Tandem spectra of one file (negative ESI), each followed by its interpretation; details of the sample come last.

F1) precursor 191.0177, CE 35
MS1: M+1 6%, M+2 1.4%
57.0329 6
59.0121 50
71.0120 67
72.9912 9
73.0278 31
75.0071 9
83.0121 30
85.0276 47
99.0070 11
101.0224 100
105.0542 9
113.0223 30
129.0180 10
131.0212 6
The ion is C6H7O7-. This scan alone may not settle the call. Much of the strong signal is not assigned to this ion. Retention time: 4.9 min.

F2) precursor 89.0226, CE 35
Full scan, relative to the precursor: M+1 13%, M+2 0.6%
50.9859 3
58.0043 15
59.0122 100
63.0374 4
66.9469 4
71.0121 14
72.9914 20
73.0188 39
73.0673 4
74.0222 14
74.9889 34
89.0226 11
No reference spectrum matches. No formula scored well. Mass differences fit H2O to 71.0121, CH2O to 59.0122. Retention time: 4.4 min.

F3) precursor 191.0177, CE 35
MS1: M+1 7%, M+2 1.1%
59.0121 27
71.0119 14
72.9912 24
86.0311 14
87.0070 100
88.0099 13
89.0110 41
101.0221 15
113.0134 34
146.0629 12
Ion formula probably C6H7O7-. Much of the strong signal is not assigned to this ion. Retention time: 7.8 min.

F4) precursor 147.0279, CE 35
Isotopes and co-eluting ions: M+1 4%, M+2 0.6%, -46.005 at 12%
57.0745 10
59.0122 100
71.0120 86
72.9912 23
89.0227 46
Ion formula probably C5H7O5-. Much of the strong signal is not assigned to this ion. Retention time: 6.8 min.

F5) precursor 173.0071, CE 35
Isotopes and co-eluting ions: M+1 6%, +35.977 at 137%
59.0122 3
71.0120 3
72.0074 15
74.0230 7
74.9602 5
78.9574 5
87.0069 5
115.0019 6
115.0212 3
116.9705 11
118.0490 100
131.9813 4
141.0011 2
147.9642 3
The ion is C6H5O6-. This scan alone may not settle the call. Much of the strong signal is not assigned to this ion. Retention time: 6.7 min.

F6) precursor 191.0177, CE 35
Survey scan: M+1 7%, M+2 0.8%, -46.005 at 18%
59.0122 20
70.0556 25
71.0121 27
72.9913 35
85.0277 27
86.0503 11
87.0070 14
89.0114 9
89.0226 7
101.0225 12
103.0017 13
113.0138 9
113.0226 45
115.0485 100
Ion formula probably C6H7O7-. Much of the strong signal is not assigned to this ion. Retention time: 8.7 min.

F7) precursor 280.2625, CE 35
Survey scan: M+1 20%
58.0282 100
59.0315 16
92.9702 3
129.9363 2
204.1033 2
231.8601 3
Ion formula probably C18H34NO-. Much of the strong signal is not assigned to this ion. Retention time: 1.6 min.

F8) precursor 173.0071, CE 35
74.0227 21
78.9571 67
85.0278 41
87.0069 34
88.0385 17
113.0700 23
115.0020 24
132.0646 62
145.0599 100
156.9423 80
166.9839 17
Ion formula probably C6H5O6-. This scan alone may not settle the call. Much of the strong signal is not assigned to this ion. The spectrum may be mixed. Retention time: 5.8 min.

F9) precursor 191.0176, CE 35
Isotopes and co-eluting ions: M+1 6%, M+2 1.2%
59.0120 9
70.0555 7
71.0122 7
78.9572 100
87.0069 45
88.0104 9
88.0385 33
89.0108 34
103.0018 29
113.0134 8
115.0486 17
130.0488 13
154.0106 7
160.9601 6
The ion is C6H7O7-. This scan alone may not settle the call. Much of the strong signal is not assigned to this ion. Retention time: 8.3 min.

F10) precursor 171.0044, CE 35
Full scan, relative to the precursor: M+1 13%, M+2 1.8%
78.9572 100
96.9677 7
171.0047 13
C3H8O6P-; most likely C3H9O6P as [M-H]-. No structure assigned. Much of the strong signal is not assigned to this ion. Retention time: 8.2 min.

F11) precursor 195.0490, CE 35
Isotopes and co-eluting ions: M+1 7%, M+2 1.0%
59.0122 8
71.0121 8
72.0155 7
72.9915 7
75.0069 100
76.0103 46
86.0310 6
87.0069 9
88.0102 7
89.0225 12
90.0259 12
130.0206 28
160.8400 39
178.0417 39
The ion is C6H11O7-. This scan alone may not settle the call. Much of the strong signal is not assigned to this ion. Retention time: 6.8 min.

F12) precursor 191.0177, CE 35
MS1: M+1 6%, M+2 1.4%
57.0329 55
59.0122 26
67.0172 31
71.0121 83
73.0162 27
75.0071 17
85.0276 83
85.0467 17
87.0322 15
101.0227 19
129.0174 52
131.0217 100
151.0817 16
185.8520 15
Ion formula probably C6H7O7-. This scan alone may not settle the call. Much of the strong signal is not assigned to this ion. Retention time: 5.3 min.

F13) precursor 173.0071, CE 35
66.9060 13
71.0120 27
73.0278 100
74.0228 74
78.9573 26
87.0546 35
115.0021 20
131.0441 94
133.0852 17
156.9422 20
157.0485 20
The ion is C6H5O6-. This scan alone may not settle the call. Much of the strong signal is not assigned to this ion. The spectrum may be mixed. Retention time: 6.2 min.

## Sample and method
Organism or sample type: Mus musculus
Mass spectrometer: Thermo Q Exactive Orbitrap
Run details: genotype: wild type dam; material: fetal brain; health: normal pregnancy (euglycemic); treatment: 13C-glucose infusion of dam for 3 hours; time: embryonic day 18; chromatography: HILIC; SeQuant ZIC-HILIC (150 x 2.1mm,5um)
Study: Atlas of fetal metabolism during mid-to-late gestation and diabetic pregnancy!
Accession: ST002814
